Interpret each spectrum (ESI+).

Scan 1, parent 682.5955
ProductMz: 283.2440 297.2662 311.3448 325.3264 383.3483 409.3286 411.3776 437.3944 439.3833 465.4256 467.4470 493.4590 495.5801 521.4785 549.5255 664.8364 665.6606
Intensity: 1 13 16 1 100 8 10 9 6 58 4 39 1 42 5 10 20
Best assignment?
The ion is C41H80NO6+. A better scan would help confirm this. RT 24.6 min.

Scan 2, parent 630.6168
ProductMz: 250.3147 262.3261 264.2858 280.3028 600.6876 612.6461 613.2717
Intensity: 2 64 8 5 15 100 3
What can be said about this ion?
The ion is C42H80NO2+. A better scan would help confirm this. Some main peaks are unassigned, so the spectrum may be mixed. RT 24.6 min.

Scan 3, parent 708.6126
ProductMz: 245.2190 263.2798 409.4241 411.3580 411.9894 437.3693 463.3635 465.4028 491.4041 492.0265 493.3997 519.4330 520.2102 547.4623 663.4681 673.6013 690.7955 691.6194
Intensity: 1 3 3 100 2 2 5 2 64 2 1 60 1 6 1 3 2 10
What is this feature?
The ion is C43H82NO6+. RT 24.6 min.

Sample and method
Mass spectrometer: LTQ Velos ETD
Method: LC-MS/MS lipidomics positive mode
Run type: pooled QC
Study: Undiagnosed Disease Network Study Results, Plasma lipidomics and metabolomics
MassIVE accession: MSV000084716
